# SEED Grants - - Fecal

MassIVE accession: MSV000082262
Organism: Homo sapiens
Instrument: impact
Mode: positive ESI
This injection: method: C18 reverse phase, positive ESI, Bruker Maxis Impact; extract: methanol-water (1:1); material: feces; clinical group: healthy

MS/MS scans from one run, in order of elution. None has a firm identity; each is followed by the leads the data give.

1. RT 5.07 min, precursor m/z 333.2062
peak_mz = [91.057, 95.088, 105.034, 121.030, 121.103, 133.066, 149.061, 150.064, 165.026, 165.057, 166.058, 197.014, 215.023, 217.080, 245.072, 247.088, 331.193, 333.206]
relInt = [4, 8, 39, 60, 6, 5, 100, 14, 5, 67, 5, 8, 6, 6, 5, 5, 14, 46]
annotation = ["", "C7H11+", "C7H5O+", "C7H5O2+", "C9H13+", "C9H9O+", "C9H9O2+", "", "", "C9H9O3+", "", "", "", "", "", "", "", "C18H30NaO4+ precursor"]
Call: Tentative composition C18H30NaO4+. Another ion of the same compound would help confirm this.

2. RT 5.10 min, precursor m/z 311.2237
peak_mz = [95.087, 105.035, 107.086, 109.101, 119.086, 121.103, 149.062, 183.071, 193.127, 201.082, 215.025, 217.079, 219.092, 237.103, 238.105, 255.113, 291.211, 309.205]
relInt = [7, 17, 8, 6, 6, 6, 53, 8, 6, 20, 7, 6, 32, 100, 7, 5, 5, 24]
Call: Tentative composition C18H31O4+. This scan alone may not settle the call. Some main peaks are unassigned, so the spectrum may be mixed.

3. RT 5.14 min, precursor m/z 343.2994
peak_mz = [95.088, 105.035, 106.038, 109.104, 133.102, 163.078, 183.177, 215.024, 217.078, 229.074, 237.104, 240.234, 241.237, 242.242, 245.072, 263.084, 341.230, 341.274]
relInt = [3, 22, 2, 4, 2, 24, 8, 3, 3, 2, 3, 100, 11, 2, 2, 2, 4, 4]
annotation = ["", "C7H5O+", "", "", "", "", "", "", "", "", "", "C15H30NO+", "", "", "", "", "", ""]
Call: Tentative composition C19H39N2O3+. This scan alone may not settle the call.

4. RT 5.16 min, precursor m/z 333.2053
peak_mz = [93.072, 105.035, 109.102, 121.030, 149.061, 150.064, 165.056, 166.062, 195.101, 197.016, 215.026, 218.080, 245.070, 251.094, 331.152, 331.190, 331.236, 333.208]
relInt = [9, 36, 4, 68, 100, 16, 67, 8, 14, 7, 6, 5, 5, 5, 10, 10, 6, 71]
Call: Formula candidates: C20H29O4+ (66% of fragment height). Top candidate: [M+H]+ of C20H28O4. Assuming C20H29O4+: peaks explained: 195.101 C11H15O3+, 165.056 C9H9O3+, 149.061 C9H9O2+, 121.030 C7H5O2+, 109.102 C8H13+, 105.035 C7H5O+, 93.072 C7H9+. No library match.

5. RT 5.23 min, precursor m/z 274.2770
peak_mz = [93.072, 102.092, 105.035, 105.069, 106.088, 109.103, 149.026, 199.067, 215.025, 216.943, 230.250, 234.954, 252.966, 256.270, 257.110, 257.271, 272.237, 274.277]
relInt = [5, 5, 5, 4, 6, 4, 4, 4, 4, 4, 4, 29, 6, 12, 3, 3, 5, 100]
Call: Tentative composition C16H36NO2+. This scan alone may not settle the call.

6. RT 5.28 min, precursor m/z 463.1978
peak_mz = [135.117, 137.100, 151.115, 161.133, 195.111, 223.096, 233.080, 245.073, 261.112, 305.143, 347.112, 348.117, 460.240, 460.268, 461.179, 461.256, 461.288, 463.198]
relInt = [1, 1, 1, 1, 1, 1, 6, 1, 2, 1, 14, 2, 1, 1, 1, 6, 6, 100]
annotation = ["C10H15+", "", "", "C12H17+", "", "", "", "", "", "C17H21O5+", "C16H20NaO7+", "", "", "", "", "", "", "C22H32NaO9+ precursor"]
Call: Ion C22H32NaO9+, likely [M+Na]+ of C22H32O9; structure open. This scan alone may not settle the call.

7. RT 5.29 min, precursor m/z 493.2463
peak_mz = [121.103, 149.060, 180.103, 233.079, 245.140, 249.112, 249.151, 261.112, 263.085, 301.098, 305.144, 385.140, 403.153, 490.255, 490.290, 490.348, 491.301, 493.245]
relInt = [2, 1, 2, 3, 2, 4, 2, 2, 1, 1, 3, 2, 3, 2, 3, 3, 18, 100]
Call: Tentative composition C24H38NaO9+. Another ion of the same compound would help confirm this.

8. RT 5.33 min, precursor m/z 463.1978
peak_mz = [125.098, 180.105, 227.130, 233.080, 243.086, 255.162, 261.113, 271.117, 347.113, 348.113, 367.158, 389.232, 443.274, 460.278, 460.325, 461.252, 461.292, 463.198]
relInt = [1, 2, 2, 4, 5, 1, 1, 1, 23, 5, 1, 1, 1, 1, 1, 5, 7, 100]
annotation = ["C8H13O+", "", "C12H19O4+", "", "", "C14H23O4+", "", "", "C16H20NaO7+", "", "C22H23O5+", "", "", "", "", "", "", "C22H32NaO9+ precursor"]
Call: Tentative composition C22H32NaO9+.

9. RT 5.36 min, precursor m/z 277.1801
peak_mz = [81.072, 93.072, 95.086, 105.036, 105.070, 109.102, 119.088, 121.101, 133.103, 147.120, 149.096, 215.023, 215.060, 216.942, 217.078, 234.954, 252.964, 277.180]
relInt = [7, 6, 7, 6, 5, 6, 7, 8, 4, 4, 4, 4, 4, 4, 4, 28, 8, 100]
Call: Small ions: 95.086 C7H11+. No formula scored well. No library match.

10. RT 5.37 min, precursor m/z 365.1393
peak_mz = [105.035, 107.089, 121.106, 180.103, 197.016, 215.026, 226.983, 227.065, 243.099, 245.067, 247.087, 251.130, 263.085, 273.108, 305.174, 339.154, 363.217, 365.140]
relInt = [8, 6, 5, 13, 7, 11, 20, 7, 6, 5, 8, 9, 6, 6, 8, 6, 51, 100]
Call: Tentative composition C20H22NaO5+. Another ion of the same compound would help confirm this.

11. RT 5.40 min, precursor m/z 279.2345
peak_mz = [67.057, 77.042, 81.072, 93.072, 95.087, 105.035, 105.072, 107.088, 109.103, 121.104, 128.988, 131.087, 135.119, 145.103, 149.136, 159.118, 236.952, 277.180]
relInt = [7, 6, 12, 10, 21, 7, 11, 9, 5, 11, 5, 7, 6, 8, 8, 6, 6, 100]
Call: Ion formula C18H31O2+; adduct and structure open. This scan alone may not settle the call. Some main peaks are unassigned, so the spectrum may be mixed.

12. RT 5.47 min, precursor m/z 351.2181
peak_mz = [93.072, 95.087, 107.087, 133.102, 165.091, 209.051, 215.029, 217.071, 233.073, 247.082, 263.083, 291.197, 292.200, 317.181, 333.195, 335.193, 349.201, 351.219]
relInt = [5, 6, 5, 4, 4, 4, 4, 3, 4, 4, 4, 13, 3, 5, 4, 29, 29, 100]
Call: Tentative composition C20H31O5+.

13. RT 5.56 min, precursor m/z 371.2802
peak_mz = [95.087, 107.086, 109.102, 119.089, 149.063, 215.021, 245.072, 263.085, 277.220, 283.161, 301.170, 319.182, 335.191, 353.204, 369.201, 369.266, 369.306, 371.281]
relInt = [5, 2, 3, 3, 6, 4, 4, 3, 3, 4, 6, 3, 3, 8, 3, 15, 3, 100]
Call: Small ions: 109.102 C8H13+, 107.086 C8H11+, 95.087 C7H11+. No formula scored well. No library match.

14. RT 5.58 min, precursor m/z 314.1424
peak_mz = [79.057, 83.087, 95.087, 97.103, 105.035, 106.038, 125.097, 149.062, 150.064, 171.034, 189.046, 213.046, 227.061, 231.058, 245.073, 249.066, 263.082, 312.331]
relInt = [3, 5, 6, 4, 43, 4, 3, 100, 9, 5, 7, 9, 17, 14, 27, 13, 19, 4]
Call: Tentative composition C18H20NO4+. This scan alone may not settle the call. Some main peaks are unassigned, so the spectrum may be mixed.

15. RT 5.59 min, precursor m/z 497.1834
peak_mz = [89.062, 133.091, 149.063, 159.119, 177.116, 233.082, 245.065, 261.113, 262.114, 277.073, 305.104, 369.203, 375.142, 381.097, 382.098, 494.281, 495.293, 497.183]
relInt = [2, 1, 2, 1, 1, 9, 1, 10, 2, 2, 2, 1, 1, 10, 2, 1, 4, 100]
annotation = ["C4H9O2+", "", "", "C12H15+", "", "C13H13O4+", "", "", "", "C14H13O6+", "C16H17O6+", "", "", "C19H18NaO7+", "", "", "", "C25H30NaO9+ precursor"]
Call: Ion C25H30NaO9+, likely [M+Na]+ of C25H30O9; structure open. Class: Benzene and substituted derivatives. This scan alone may not settle the call.

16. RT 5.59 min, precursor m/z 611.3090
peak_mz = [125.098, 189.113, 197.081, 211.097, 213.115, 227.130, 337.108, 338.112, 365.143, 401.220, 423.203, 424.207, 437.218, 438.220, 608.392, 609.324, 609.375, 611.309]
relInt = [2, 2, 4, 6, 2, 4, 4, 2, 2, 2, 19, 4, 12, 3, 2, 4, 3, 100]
annotation = ["C8H13O+", "C9H17O4+", "C10H13O4+", "", "", "C12H19O4+", "C11H22NaO10+", "", "", "", "", "", "", "", "", "", "", "C29H48NaO12+ precursor"]
Call: Tentative composition C29H48NaO12+.

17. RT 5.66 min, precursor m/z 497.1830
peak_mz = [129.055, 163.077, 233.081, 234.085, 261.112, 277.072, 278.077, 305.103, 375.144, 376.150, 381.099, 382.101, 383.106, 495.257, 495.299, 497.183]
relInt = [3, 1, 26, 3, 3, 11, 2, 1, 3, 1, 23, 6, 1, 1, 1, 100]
annotation = ["C6H9O3+", "", "", "", "", "", "", "", "", "", "C19H18NaO7+", "", "", "", "", "C25H30NaO9+ precursor"]
Call: Ion C25H30NaO9+, likely [M+Na]+ of C25H30O9; structure open. Class: Benzene and substituted derivatives. This scan alone may not settle the call.

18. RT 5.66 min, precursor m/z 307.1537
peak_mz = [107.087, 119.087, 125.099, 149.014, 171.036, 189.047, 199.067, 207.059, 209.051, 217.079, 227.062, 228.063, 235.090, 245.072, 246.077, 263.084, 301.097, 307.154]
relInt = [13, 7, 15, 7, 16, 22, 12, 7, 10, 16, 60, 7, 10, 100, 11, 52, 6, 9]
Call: Small ions: 107.087 C8H11+. No formula scored well. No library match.

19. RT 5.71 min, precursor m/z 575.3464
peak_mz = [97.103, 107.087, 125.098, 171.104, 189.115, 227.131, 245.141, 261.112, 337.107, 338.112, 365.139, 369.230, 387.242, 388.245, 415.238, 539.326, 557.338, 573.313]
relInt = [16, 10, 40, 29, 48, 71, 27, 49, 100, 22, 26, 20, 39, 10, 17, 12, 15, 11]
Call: Tentative composition C29H51O11+. This scan alone may not settle the call. Some main peaks are unassigned, so the spectrum may be mixed.

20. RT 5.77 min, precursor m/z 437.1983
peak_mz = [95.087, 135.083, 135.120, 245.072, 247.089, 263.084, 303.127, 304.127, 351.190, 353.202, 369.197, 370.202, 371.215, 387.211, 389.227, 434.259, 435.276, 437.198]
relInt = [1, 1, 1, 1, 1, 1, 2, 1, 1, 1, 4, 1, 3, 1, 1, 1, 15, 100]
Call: Tentative composition C24H30NaO6+. This scan alone may not settle the call.

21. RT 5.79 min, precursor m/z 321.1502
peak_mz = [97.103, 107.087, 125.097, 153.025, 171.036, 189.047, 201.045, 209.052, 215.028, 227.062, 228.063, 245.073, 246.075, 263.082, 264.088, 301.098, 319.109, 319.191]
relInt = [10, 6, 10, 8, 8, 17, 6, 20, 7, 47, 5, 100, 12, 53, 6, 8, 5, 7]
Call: Likely metal adduct ion.

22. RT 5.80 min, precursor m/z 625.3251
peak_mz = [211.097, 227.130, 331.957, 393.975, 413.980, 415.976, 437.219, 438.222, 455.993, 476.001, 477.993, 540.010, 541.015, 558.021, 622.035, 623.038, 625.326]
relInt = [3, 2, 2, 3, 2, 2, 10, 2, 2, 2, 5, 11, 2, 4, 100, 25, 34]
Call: Tentative composition C30H50NaO12+. Another ion of the same compound would help confirm this. Some main peaks are unassigned, so the spectrum may be mixed.

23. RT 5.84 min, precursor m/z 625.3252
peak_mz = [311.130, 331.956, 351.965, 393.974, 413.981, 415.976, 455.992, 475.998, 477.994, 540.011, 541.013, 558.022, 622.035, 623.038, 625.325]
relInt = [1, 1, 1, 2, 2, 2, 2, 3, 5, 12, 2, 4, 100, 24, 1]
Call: Tentative composition C30H50NaO12+. Another ion of the same compound would help confirm this. Some main peaks are unassigned, so the spectrum may be mixed.

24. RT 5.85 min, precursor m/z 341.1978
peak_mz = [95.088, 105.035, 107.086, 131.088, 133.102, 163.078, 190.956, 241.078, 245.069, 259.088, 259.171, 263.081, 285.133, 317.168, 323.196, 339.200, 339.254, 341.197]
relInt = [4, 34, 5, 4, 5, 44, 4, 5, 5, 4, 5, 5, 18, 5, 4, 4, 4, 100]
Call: Losses from the precursor: C4H8 to 285.133. Small ions: 107.086 C8H11+. No formula scored well. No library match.

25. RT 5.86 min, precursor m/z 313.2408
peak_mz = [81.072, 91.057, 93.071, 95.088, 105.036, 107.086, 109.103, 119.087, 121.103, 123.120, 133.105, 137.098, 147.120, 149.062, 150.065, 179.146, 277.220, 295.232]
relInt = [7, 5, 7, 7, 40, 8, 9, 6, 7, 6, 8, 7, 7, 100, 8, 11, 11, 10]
annotation = ["C6H9+", "", "C7H9+", "", "", "C8H11+", "C8H13+", "C9H11+", "C9H13+", "", "", "C9H13O+", "", "C9H9O2+", "", "", "", ""]
Call: Ion formula C18H33O4+; adduct and structure open. This scan alone may not settle the call.
